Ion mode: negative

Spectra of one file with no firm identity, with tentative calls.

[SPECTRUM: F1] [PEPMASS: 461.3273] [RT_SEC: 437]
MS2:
<peak mz="59.0135" i="19"/> C2H3O2-
<peak mz="399.3288" i="2"/>
<peak mz="417.3383" i="17"/> C27H45O3- loss of CO2
<peak mz="461.3286" i="100"/> C28H45O5- (precursor)
-> Likely formula C28H46O5 ([M-H]-, ion C28H45O5-). (p = 0.86)

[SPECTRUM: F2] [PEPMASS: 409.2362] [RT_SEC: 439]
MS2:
<peak mz="78.9589" i="25"/> O3P-
<peak mz="99.9258" i="6"/>
<peak mz="152.9960" i="100"/> C3H6O5P-
<peak mz="409.2358" i="80"/> C19H38O7P- (precursor)
-> Probably LPA 16:0, C19H39O7P, as [M-H]-. (p = 0.78)

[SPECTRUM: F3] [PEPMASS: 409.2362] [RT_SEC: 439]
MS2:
<peak mz="78.9589" i="21"/> O3P-
<peak mz="152.9961" i="100"/> C3H6O5P-
<peak mz="409.2354" i="81"/> C19H38O7P- (precursor)
-> Probably LPA 16:0, C19H39O7P, as [M-H]-. (p = 0.73)

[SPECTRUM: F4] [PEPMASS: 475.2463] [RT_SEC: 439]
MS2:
<peak mz="97.0295" i="17"/> C5H5O2-
<peak mz="152.9966" i="3"/>
<peak mz="195.0061" i="10"/> C5H8O6P-
<peak mz="279.2330" i="100"/> C18H31O2- loss of C5H9O6P
<peak mz="315.2693" i="29"/> C22H35O- loss of CH5O7P
<peak mz="357.2798" i="4"/>
<peak mz="369.3165" i="16"/>
<peak mz="413.3063" i="29"/>
<peak mz="431.3170" i="85"/>
<peak mz="475.2442" i="96"/> C23H40O8P- (precursor)
-> Tentatively the lipid PA 20:2 (C23H41O8P, [M-H]-). (p = 0.52)

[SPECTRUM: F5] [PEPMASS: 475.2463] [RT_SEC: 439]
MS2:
<peak mz="195.0063" i="4"/> C5H8O6P-
<peak mz="279.2330" i="100"/> C18H31O2- loss of C5H9O6P
<peak mz="475.2472" i="78"/> C23H40O8P- (precursor)
-> Likely formula C23H41O8P ([M-H]-, ion C23H40O8P-). Class: Glycerophospholipids. (p = 0.72)

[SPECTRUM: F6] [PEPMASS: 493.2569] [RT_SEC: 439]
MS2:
<peak mz="152.9959" i="11"/> C3H6O5P-
<peak mz="213.0170" i="7"/> C5H10O7P-
<peak mz="279.2330" i="100"/> C18H31O2-
<peak mz="475.2467" i="47"/> C23H40O8P- loss of H2O
<peak mz="493.2564" i="91"/> C23H42O9P- (precursor)
-> Likely formula C23H43O9P ([M-H]-, ion C23H42O9P-). (p = 0.89).
Ranked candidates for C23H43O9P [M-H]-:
- CCCCCC=CCC=CCCCCCCCC(=O)OCC(O)COP(=O)(O)OCC(O)O (in silico): 0.14
- CCCCCC=CCC=CCCCCCCCC(=O)OC(C(O)CO)C(O)COP(=O)(O)O (in silico): 0.04
- something else: 0.82

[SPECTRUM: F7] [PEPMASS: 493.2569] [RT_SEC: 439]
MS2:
<peak mz="152.9958" i="16"/> C3H6O5P-
<peak mz="279.2329" i="100"/> C18H31O2-
<peak mz="475.2464" i="49"/> C23H40O8P- loss of H2O
<peak mz="493.2560" i="82"/> C23H42O9P- (precursor)
-> Likely formula C23H43O9P ([M-H]-, ion C23H42O9P-). (p = 0.89).
Ranked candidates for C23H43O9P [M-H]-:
- CCCCCC=CCC=CCCCCCCCC(=O)OCC(O)COP(=O)(O)OCC(O)O (in silico): 0.14
- CCCCCC=CCC=CCCCCCCCC(=O)OC(C(O)CO)C(O)COP(=O)(O)O (in silico): 0.04
- something else: 0.82

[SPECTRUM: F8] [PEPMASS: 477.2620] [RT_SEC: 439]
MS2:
<peak mz="78.9589" i="71"/> O3P-
<peak mz="152.9960" i="61"/> C3H6O5P-
<peak mz="281.2486" i="100"/> C18H33O2- loss of C5H9O6P
<peak mz="409.2359" i="32"/> C19H38O7P- loss of C4H4O
<peak mz="477.2608" i="55"/> C23H42O8P- (precursor)
-> Probably PA 20:1, C23H43O8P, as [M-H]-. (p = 0.82)

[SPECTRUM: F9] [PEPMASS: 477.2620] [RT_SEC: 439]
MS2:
<peak mz="78.9589" i="34"/> O3P-
<peak mz="152.9959" i="18"/> C3H6O5P-
<peak mz="195.0064" i="10"/> C5H8O6P-
<peak mz="281.2487" i="100"/> C18H33O2- loss of C5H9O6P
<peak mz="477.2621" i="60"/> C23H42O8P- (precursor)
-> Likely formula C23H43O8P ([M-H]-, ion C23H42O8P-). Class: Glycerophospholipids. (p = 0.99)

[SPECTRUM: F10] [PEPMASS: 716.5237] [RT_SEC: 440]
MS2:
<peak mz="255.2332" i="24"/> C16H31O2-
<peak mz="281.2487" i="69"/> C18H33O2-
<peak mz="452.2792" i="2"/>
<peak mz="716.5263" i="100"/> C39H75NO8P- (precursor)
-> Tentatively the lipid PE 34:1 (C39H76NO8P, [M-H]-). (p = 0.54)

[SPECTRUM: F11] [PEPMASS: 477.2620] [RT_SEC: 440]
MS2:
<peak mz="78.9589" i="4"/> O3P-
<peak mz="152.9956" i="5"/> C3H6O5P-
<peak mz="195.0062" i="8"/> C5H8O6P-
<peak mz="281.2484" i="74"/> C18H33O2- loss of C5H9O6P
<peak mz="477.2623" i="100"/> C23H42O8P- (precursor)
-> Likely formula C23H43O8P ([M-H]-, ion C23H42O8P-). (p = 0.99)

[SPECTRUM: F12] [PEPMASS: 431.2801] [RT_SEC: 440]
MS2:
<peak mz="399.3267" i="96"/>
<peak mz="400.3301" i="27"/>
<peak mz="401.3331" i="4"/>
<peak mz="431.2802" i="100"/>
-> Ion formula C26H39O5-; adduct and structure open. A better scan would help confirm this. Some main peaks are unassigned, so the spectrum may be mixed.

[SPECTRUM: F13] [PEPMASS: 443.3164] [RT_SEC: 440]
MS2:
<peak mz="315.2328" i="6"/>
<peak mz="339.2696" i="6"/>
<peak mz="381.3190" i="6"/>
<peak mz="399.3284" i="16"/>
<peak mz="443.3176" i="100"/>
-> Likely formula C28H44O4 ([M-H]-, ion C28H43O4-).

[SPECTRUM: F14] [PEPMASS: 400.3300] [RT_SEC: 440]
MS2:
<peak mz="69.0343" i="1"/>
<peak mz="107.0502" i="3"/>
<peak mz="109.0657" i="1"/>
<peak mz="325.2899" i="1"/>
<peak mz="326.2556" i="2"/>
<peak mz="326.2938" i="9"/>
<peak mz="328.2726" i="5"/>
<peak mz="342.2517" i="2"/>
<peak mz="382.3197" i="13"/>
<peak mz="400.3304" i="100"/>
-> Ion formula C27H43O2-; adduct and structure open. What was isolated is the M+1 isotope of that ion.

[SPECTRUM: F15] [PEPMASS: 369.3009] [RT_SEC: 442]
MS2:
<peak mz="305.2846" i="2"/> C21H37O- loss of CH2O2 + H2O
<peak mz="307.3007" i="33"/> C21H39O- loss of CH2O3
<peak mz="351.2907" i="7"/> C22H39O3- loss of H2O
<peak mz="369.3011" i="100"/> C22H41O4- (precursor)
-> Likely Docosanedioate, O=C(O)CCCCCCCCCCCCCCCCCCCCC(=O)O or a close isomer (C22H42O4, [M-H]-). Class: Fatty Acyls. (p = 0.75).
Ranked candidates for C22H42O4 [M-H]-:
- Docosanedioate, O=C(O)CCCCCCCCCCCCCCCCCCCCC(=O)O: 0.75
- something else: 0.25

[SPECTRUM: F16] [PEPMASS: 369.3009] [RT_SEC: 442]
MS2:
<peak mz="307.3006" i="31"/> C21H39O- loss of CH2O3
<peak mz="325.3113" i="1"/>
<peak mz="351.2904" i="9"/> C22H39O3- loss of H2O
<peak mz="369.3010" i="100"/> C22H41O4- (precursor)
-> Likely Docosanedioate, O=C(O)CCCCCCCCCCCCCCCCCCCCC(=O)O or a close isomer (C22H42O4, [M-H]-). (p = 0.75).
Ranked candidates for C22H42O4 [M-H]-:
- Docosanedioate, O=C(O)CCCCCCCCCCCCCCCCCCCCC(=O)O: 0.75
- something else: 0.25

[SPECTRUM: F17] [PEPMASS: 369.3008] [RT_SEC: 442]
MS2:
<peak mz="305.2854" i="2"/> C21H37O- loss of CH2O2 + H2O
<peak mz="307.3007" i="34"/> C21H39O- loss of CH2O3
<peak mz="351.2906" i="7"/> C22H39O3- loss of H2O
<peak mz="369.3010" i="100"/> C22H41O4- (precursor)
-> Likely Docosanedioate, O=C(O)CCCCCCCCCCCCCCCCCCCCC(=O)O or a close isomer (C22H42O4, [M-H]-). Class: Fatty Acyls. (p = 0.75).
Ranked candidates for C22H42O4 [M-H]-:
- Docosanedioate, O=C(O)CCCCCCCCCCCCCCCCCCCCC(=O)O: 0.75
- something else: 0.25

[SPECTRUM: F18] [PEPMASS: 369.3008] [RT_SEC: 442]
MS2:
<peak mz="307.3007" i="33"/> C21H39O- loss of CH2O3
<peak mz="325.3118" i="1"/>
<peak mz="351.2904" i="9"/> C22H39O3- loss of H2O
<peak mz="369.3011" i="100"/> C22H41O4- (precursor)
-> Likely Docosanedioate, O=C(O)CCCCCCCCCCCCCCCCCCCCC(=O)O or a close isomer (C22H42O4, [M-H]-). Class: Fatty Acyls. (p = 0.75).
Ranked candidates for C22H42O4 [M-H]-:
- Docosanedioate, O=C(O)CCCCCCCCCCCCCCCCCCCCC(=O)O: 0.75
- something else: 0.25

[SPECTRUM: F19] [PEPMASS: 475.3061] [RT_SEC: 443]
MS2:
<peak mz="78.9590" i="3"/>
<peak mz="152.9958" i="3"/>
<peak mz="195.0065" i="11"/>
<peak mz="279.2329" i="100"/> C18H31O2- loss of C10H12O4
<peak mz="315.2691" i="4"/> C22H35O- loss of C6H8O5
<peak mz="413.3057" i="4"/> C27H41O3- loss of CH2O3
<peak mz="431.3173" i="12"/> C27H43O4- loss of CO2
<peak mz="475.3098" i="37"/> C28H43O6- (precursor)
-> Tentative composition C28H43O6-. (p = 0.54)

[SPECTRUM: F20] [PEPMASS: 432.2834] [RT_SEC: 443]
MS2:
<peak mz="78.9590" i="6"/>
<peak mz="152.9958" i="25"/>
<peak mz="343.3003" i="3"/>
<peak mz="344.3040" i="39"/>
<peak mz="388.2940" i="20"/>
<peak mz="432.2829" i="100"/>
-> Ion formula C26H39O5-; adduct and structure open. What was isolated is the M+1 isotope of that ion.

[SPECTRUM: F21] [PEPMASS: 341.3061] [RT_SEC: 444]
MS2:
<peak mz="116.9286" i="1"/>
<peak mz="295.3008" i="2"/> C20H39O- loss of CH2O2
<peak mz="341.3065" i="100"/> C21H41O3- (precursor)
-> Ion formula C21H41O3-; adduct and structure open. Class: Fatty Acyls. A better scan would help confirm this. (p = 0.98)

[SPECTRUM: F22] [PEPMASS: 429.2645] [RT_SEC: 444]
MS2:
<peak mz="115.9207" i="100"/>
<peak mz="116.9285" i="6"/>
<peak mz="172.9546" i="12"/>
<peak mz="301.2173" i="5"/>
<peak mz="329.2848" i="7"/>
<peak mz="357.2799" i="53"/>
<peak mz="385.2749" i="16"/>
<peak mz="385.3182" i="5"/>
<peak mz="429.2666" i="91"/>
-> Likely formula C26H38O5 ([M-H]-, ion C26H37O5-).

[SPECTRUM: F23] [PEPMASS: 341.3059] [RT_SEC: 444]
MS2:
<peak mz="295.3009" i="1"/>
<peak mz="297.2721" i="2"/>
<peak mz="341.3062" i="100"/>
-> Ion formula C21H41O3-; adduct and structure open.

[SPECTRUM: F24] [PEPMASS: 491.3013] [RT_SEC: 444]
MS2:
<peak mz="80.9651" i="39"/>
<peak mz="107.0504" i="40"/> C7H7O-
<peak mz="429.3012" i="100"/> C27H41O4- loss of CH2O3
-> Tentative composition C28H43O7-. Class: Steroids and steroid derivatives. (p = 0.68)

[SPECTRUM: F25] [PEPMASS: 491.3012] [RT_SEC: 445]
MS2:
<peak mz="78.9589" i="12"/>
<peak mz="107.0503" i="37"/> C7H7O-
<peak mz="152.9960" i="22"/>
<peak mz="261.2224" i="14"/> C18H29O-
<peak mz="429.3011" i="100"/> C27H41O4- loss of CH2O3
<peak mz="491.3002" i="18"/> C28H43O7- (precursor)
-> Tentative composition C28H43O7-. Class: Steroids and steroid derivatives. (p = 0.68)

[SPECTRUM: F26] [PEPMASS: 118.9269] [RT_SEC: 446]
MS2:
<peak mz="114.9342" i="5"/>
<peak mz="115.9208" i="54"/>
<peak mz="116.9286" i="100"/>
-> Likely inorganic or metal-containing ion. (p = 0.80)

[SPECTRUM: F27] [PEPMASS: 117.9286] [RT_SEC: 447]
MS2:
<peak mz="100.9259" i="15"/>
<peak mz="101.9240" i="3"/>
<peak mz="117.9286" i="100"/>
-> Likely inorganic or metal-containing ion. A better scan would help confirm this. (p = 0.78)

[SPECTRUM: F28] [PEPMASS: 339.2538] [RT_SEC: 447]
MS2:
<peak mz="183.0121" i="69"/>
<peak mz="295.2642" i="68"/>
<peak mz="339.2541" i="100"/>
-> Likely formula C20H36O4 ([M-H]-, ion C20H35O4-).

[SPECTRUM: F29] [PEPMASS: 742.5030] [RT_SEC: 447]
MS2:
<peak mz="61.9880" i="6"/>
<peak mz="78.9588" i="34"/> O3P-
<peak mz="152.9955" i="10"/> C3H6O5P-
<peak mz="255.2328" i="40"/> C16H31O2-
<peak mz="279.2327" i="100"/> C18H31O2-
<peak mz="480.2711" i="4"/>
<peak mz="742.5048" i="62"/> C40H73NO9P- (precursor)
-> Likely formula C40H74NO9P ([M-H]-, ion C40H73NO9P-). Class: Glycerophospholipids. (p = 0.72).
Ranked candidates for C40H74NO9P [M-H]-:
- CCCCCC=CCC=CCCCCCCCC(=O)OC(COC(=O)CCCCCCCCCCCCCCC)COP(=O)(O)OCCNC=O (in silico): 0.06
- CCCCCC=CCC=CCCCCCCCC(=O)OC(COC(=O)CCCCCCCCCCCCCCC)COP(=O)(O)OCC(N)C=O (in silico): 0.03
- something else: 0.91

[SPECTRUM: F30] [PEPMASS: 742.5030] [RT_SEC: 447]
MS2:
<peak mz="78.9590" i="35"/> O3P-
<peak mz="152.9958" i="10"/> C3H6O5P-
<peak mz="255.2329" i="41"/> C16H31O2-
<peak mz="279.2328" i="100"/> C18H31O2-
<peak mz="742.5048" i="62"/> C40H73NO9P- (precursor)
-> Likely formula C40H74NO9P ([M-H]-, ion C40H73NO9P-). Class: Glycerophospholipids. (p = 0.72).
Ranked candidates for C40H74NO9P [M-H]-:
- CCCCCC=CCC=CCCCCCCCC(=O)OC(COC(=O)CCCCCCCCCCCCCCC)COP(=O)(O)OCCNC=O (in silico): 0.06
- CCCCCC=CCC=CCCCCCCCC(=O)OC(COC(=O)CCCCCCCCCCCCCCC)COP(=O)(O)OCC(N)C=O (in silico): 0.03
- something else: 0.91

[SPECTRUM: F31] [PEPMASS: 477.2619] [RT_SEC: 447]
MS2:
<peak mz="78.9589" i="33"/> O3P-
<peak mz="152.9959" i="14"/> C3H6O5P-
<peak mz="195.0066" i="12"/> C5H8O6P-
<peak mz="281.2487" i="100"/> C18H33O2- loss of C5H9O6P
<peak mz="477.2612" i="68"/> C23H42O8P- (precursor)
-> Likely formula C23H43O8P ([M-H]-, ion C23H42O8P-). Class: Glycerophospholipids. (p = 0.99)

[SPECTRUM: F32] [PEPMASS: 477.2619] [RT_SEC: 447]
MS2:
<peak mz="78.9590" i="32"/> O3P-
<peak mz="152.9959" i="13"/> C3H6O5P-
<peak mz="195.0065" i="12"/> C5H8O6P-
<peak mz="281.2485" i="100"/> C18H33O2- loss of C5H9O6P
<peak mz="477.2622" i="72"/> C23H42O8P- (precursor)
-> Likely formula C23H43O8P ([M-H]-, ion C23H42O8P-). (p = 0.99)

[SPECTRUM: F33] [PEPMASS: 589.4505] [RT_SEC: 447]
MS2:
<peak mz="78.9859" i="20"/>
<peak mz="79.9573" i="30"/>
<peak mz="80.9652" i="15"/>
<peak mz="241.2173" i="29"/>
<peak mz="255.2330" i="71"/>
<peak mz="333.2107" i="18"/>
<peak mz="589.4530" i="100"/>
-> Formula candidates: C33H65O6S- (100% of fragment height).

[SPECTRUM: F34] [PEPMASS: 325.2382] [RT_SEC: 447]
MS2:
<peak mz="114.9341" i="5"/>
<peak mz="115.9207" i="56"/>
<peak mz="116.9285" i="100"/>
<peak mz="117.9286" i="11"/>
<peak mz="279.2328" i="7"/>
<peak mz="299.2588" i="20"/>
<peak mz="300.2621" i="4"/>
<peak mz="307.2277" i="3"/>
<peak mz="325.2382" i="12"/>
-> Tentative composition C19H33O4-. Some main peaks are unassigned, so the spectrum may be mixed.
